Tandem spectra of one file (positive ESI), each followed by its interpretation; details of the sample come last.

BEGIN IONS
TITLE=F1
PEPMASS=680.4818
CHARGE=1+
663.4545 46 C42H64O4P+ (NH3 lost)
607.3908 51 C38H56O4P+ (C4H11N lost)
551.3276 51 C34H48O4P+
495.2654 100 C30H40O4P+
439.2029 53 C26H32O4P+
383.1406 22 C22H24O4P+
327.0784 6 C18H16O4P+
123.0806 8
121.1015 3
115.0754 3
113.0602 3
109.1016 5 C8H13+
101.0602 3
99.0444 5
97.0652 8 C6H9O+
95.0859 5 C7H11+
83.0859 3
81.0701 3
69.0699 4
57.0701 13 C4H9+ from *C(C)(C)C
55.0546 3
55.0295 4
END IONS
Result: [M+NH4]+ of C42H63O4P, probably Tris(2,4-di-tert-butylphenyl)phosphate, CC(C)(C)c1ccc(OP(=O)(Oc2ccc(C(C)(C)C)cc2C(C)(C)C)Oc2ccc(C(C)(C)C)cc2C(C)(C)C)c(C(C)(C)C)c1. Class: Organic phosphoric acids and derivatives. Retention 12.1 min.
Candidates for C42H63O4P [M+NH4]+, with the chance of each: Tris(2,4-di-tert-butylphenyl)phosphate, CC(C)(C)c1ccc(OP(=O)(Oc2ccc(C(C)(C)C)cc2C(C)(C)C)Oc2ccc(C(C)(C)C)cc2C(C)(C)C)c(C(C)(C)C)c1: 0.82; other: 0.18

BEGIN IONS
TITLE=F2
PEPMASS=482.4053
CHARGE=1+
447.4293 5
283.1753 60 C12H27O7+
177.1121 19
133.0859 64
131.0703 5 C6H11O3+
130.0863 8
123.1168 6 C9H15+
123.0806 11
121.1015 5 C9H13+
115.0753 5 C6H11O2+
113.0600 7 C6H9O2+
111.0805 6 C7H11O+
109.1016 10 C8H13+
109.0652 5 C7H9O+
101.0601 8 C5H9O2+
99.0444 13 C5H7O2+
97.0652 17 C6H9O+
95.0858 11 C7H11+
89.0599 100
81.0701 6 C6H9+
69.0698 7 C5H9+
55.0545 5 C4H7+
END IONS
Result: C25H56NO7+; most likely C25H52O7 as [M+NH4]+. No structure assigned. Retention 12.2 min.
Candidates for C25H52O7 [M+NH4]+, with the chance of each: CCCCCCCCCCCCCOCCOCCOCCOCCOCCOCCO: 0.13; CCCCCCCCCCCC(C)OCCOCCOCCOCCOCCOCCO (in silico): 0.07; other: 0.80

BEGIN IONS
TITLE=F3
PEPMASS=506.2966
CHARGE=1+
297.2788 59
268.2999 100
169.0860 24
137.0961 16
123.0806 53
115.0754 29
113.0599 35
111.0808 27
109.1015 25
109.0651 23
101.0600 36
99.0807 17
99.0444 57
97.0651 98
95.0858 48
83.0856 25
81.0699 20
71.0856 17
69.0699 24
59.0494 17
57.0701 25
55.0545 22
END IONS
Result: Tentative formulas, best first: C24H44NO10+ (100% of fragment height). If right, neutral C24H40O10, [M+NH4]+. If C24H44NO10+: assigned ions: 297.2788 C19H37O2+, 268.2999 C18H38N+, 169.0860 C9H13O3+, 137.0961 C9H13O+, 115.0754 C6H11O2+, 113.0599 C6H9O2+, 111.0808 C7H11O+, 109.1015 C8H13+, 109.0651 C7H9O+, 101.0600 C5H9O2+, 99.0807 C6H11O+, 99.0444 C5H7O2+, 97.0651 C6H9O+, 95.0858 C7H11+, 83.0856 C6H11+, 81.0699 C6H9+, 71.0856 C5H11+, 69.0699 C5H9+, 59.0494 C3H7O+, 57.0701 C4H9+, 55.0545 C4H7+. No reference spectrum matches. Retention 12.1 min.

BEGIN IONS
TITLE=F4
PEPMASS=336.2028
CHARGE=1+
295.1153 16
203.0911 13 C9H15O5+
169.0859 37 C9H13O3+
164.1068 14 C10H14NO+
157.0861 20 C8H13O3+
151.0967 19 C6H15O4+
145.0496 15 C6H9O4+
125.0598 30 C7H9O2+
123.0806 76
115.0756 93 C6H11O2+
113.0599 12 C6H9O2+
111.0444 20 C6H7O2+
109.0650 31 C7H9O+
101.0601 86 C5H9O2+
99.0444 41 C5H7O2+
97.0651 100 C6H9O+
95.0858 22 C7H11+
89.0600 14 C4H9O2+
69.0699 12 C5H9+
59.0494 15 C3H7O+
57.0337 12 C3H5O+
55.0546 12 C4H7+
END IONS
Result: C15H30NO7+; most likely C15H26O7 as [M+NH4]+. No structure assigned. Retention 12.2 min.

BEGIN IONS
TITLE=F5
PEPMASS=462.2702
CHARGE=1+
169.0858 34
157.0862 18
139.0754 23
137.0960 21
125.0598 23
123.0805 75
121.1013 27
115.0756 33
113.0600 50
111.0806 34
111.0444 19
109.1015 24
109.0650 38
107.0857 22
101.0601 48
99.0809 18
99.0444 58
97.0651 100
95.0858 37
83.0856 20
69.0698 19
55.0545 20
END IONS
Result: Tentative formulas, best first: C22H40NO9+ (100% of fragment height). If right, neutral C22H36O9, [M+NH4]+. If C22H40NO9+: fragments: 169.0858 C9H13O3+, 157.0862 C8H13O3+, 139.0754 C8H11O2+, 137.0960 C9H13O+, 125.0598 C7H9O2+, 121.1013 C9H13+, 115.0756 C6H11O2+, 113.0600 C6H9O2+, 111.0806 C7H11O+, 111.0444 C6H7O2+, 109.1015 C8H13+, 109.0650 C7H9O+, 107.0857 C8H11+, 101.0601 C5H9O2+, 99.0809 C6H11O+, 99.0444 C5H7O2+, 97.0651 C6H9O+, 95.0858 C7H11+, 83.0856 C6H11+, 69.0698 C5H9+, 55.0545 C4H7+. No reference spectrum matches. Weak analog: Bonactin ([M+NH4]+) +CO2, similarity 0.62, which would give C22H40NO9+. Retention 12.1 min.

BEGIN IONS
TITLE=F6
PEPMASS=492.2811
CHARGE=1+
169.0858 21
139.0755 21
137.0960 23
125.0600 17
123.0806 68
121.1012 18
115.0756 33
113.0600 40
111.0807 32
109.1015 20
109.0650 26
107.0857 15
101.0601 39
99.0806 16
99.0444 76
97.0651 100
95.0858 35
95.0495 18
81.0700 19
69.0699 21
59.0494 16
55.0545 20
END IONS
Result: Tentative formulas, best first: C23H42NO10+ (100% of fragment height). If right, neutral C23H38O10, [M+NH4]+. If C23H42NO10+: assigned ions: 169.0858 C9H13O3+, 139.0755 C8H11O2+, 137.0960 C9H13O+, 125.0600 C7H9O2+, 121.1012 C9H13+, 115.0756 C6H11O2+, 113.0600 C6H9O2+, 111.0807 C7H11O+, 109.1015 C8H13+, 109.0650 C7H9O+, 107.0857 C8H11+, 101.0601 C5H9O2+, 99.0806 C6H11O+, 99.0444 C5H7O2+, 97.0651 C6H9O+, 95.0858 C7H11+, 95.0495 C6H7O+, 81.0700 C6H9+, 69.0699 C5H9+, 59.0494 C3H7O+, 55.0545 C4H7+. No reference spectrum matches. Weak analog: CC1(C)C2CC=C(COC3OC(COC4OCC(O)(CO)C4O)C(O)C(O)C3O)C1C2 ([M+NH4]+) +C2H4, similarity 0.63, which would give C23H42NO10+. Retention 12.1 min.

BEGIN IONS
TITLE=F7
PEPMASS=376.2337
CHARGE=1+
199.0964 15 C10H15O4+
169.0858 34 C9H13O3+
157.0860 37 C8H13O3+
141.0907 14 C8H13O2+
139.0751 14 C8H11O2+
137.0961 22 C9H13O+
125.0597 18 C7H9O2+
123.0805 59
121.1013 18 C9H13+
115.0755 42 C6H11O2+
113.0599 53 C6H9O2+
111.0807 29 C7H11O+
111.0443 17 C6H7O2+
109.1015 18 C8H13+
109.0650 32 C7H9O+
107.0857 14 C8H11+
101.0600 46 C5H9O2+
99.0807 16 C6H11O+
99.0443 100 C5H7O2+
97.0651 98 C6H9O+
95.0857 29 C7H11+
69.0699 14 C5H9+
END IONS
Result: Ion formula probably C18H34NO7+. Retention 12.1 min.
Candidates for C18H30O7 [M+NH4]+, with the chance of each: COC(=O)C=C(C)C(O)C1OCC(CC=CC(C)C(C)O)C(O)C1O: 0.12; COC(=O)C(C)C(OC(=O)CC1OC(C)(C)OC1C)C(C)CCC=O: 0.03; other: 0.85

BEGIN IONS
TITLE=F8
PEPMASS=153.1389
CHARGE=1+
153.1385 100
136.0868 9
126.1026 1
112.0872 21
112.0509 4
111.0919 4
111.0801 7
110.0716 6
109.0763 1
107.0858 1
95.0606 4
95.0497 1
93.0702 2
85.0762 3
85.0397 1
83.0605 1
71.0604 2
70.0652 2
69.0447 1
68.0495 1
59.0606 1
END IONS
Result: Ion formula probably C9H17N2+. Retention 12.1 min.

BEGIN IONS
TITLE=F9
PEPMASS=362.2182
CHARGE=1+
183.1022 19 C10H15O3+
169.0860 59 C9H13O3+
157.0864 21 C8H13O3+
141.0907 20 C8H13O2+
127.0754 20 C7H11O2+
125.0598 23 C7H9O2+
123.0806 57
121.1014 24 C9H13+
115.0756 33 C6H11O2+
113.0600 81 C6H9O2+
111.0807 45 C7H11O+
111.0444 19 C6H7O2+
109.0651 46 C7H9O+
101.0601 59 C5H9O2+
99.0809 19 C6H11O+
99.0444 87 C5H7O2+
97.0651 100 C6H9O+
95.0858 29 C7H11+
85.0651 18 C5H9O+
81.0700 20 C6H9+
59.0493 20 C3H7O+
55.0545 20 C4H7+
END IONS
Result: C17H32NO7+; most likely C17H28O7 as [M+NH4]+. No structure assigned. Retention 12.1 min.

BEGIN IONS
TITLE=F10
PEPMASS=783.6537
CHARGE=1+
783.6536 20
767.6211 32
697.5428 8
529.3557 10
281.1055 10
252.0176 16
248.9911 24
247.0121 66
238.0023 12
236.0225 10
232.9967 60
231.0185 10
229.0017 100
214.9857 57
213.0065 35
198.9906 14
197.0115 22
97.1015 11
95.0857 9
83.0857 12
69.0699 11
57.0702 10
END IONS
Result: Low-mass fragments fit 97.1015 C7H13+, 95.0857 C7H11+, 83.0857 C6H11+, 69.0699 C5H9+, 57.0702 C4H9+. No confident formula. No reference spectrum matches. Retention 12.2 min.

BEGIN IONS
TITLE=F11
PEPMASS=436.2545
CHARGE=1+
157.0860 18 C8H13O3+
127.1119 20 C8H15O+
123.0805 57
115.0756 30 C6H11O2+
113.0600 46 C6H9O2+
111.0806 31 C7H11O+
109.1015 19 C8H13+
109.0651 23 C7H9O+
101.0602 42 C5H9O2+
99.0809 15 C6H11O+
99.0443 96 C5H7O2+
97.0651 100 C6H9O+
95.0859 29 C7H11+
93.0702 16 C7H9+
89.0599 16 C4H9O2+
85.0650 16 C5H9O+
73.0649 15 C4H9O+
71.0492 19 C4H7O+
69.0700 23 C5H9+
59.0493 20 C3H7O+
57.0337 18 C3H5O+
55.0545 21 C4H7+
END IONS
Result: C20H38NO9+; most likely C20H34O9 as [M+NH4]+. No structure assigned. Retention 12.1 min.

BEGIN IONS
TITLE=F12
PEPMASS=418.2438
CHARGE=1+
169.0858 40 C9H13O3+
157.0860 23 C8H13O3+
141.0908 19 C8H13O2+
139.0753 22 C8H11O2+
137.0958 29 C9H13O+
127.0753 18 C7H11O2+
125.0598 18 C7H9O2+
123.0806 78
121.1012 26 C9H13+
115.0756 33 C6H11O2+
113.0601 49 C6H9O2+
111.0806 30 C7H11O+
111.0444 20 C6H7O2+
109.1014 27 C8H13+
109.0650 32 C7H9O+
107.0858 20 C8H11+
101.0601 41 C5H9O2+
99.0809 21 C6H11O+
99.0443 75 C5H7O2+
97.0651 100 C6H9O+
95.0858 40 C7H11+
69.0699 17 C5H9+
END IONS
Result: Ion formula probably C20H36NO8+. Retention 12.1 min.

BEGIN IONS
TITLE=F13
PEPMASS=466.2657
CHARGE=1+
139.0754 14 C8H11O2+
131.0705 17 C6H11O3+
125.0596 17 C7H9O2+
123.0806 53
115.0755 35 C6H11O2+
113.0600 50 C6H9O2+
111.0808 27 C7H11O+
109.1012 17 C8H13+
109.0650 30 C7H9O+
101.0601 46 C5H9O2+
99.0807 15 C6H11O+
99.0444 71 C5H7O2+
97.0651 100 C6H9O+
95.0857 32 C7H11+
89.0599 17 C4H9O2+
81.0702 15 C6H9+
71.0492 18 C4H7O+
69.0699 22 C5H9+
67.0542 14 C5H7+
59.0493 19 C3H7O+
57.0338 16 C3H5O+
55.0545 20 C4H7+
END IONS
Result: C21H40NO10+; most likely C21H36O10 as [M+NH4]+. No structure assigned. Retention 12.2 min.

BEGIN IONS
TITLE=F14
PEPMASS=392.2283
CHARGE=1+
169.0858 19 C9H13O3+
157.0863 13 C8H13O3+
153.0911 12 C9H13O2+
139.0755 14 C8H11O2+
137.0958 15 C9H13O+
127.0753 12 C7H11O2+
125.0599 16 C7H9O2+
123.0806 42
115.0756 39 C6H11O2+
113.0600 52 C6H9O2+
111.0807 24 C7H11O+
111.0444 16 C6H7O2+
109.0651 33 C7H9O+
101.0601 41 C5H9O2+
99.0807 13 C6H11O+
99.0444 62 C5H7O2+
97.0651 100 C6H9O+
95.0858 21 C7H11+
81.0701 12 C6H9+
69.0699 16 C5H9+
57.0338 13 C3H5O+
55.0545 14 C4H7+
END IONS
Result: Ion formula probably C18H34NO8+. Retention 12.1 min.

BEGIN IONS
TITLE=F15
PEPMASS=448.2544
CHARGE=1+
169.0860 47 C9H13O3+
139.0754 16 C8H11O2+
137.0958 17 C9H13O+
127.0754 15 C7H11O2+
125.0596 18 C7H9O2+
123.0806 60
121.1014 16 C9H13+
115.0756 40 C6H11O2+
113.0599 42 C6H9O2+
111.0807 29 C7H11O+
111.0444 19 C6H7O2+
109.1014 18 C8H13+
109.0651 43 C7H9O+
107.0858 17 C8H11+
101.0601 37 C5H9O2+
99.0809 18 C6H11O+
99.0444 56 C5H7O2+
97.0651 100 C6H9O+
95.0858 27 C7H11+
81.0699 18 C6H9+
69.0699 15 C5H9+
59.0493 19 C3H7O+
END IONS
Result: Ion formula probably C21H38NO9+. This ion alone may not settle the call. Retention 12.1 min.

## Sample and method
Listed for the study as a whole: environmental samples, Synechococcus
MS platform: Q Exactive
Study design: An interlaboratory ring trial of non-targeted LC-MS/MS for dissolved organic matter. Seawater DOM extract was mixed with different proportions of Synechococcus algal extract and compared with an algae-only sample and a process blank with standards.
This injection: material: marine DOM extract with 15 ug/mL algae extract added; method: positive mode, Q Exactive, MS2 DDA
Dataset: DOM LCMS Interlab Ring Trial - Lab 2
MassIVE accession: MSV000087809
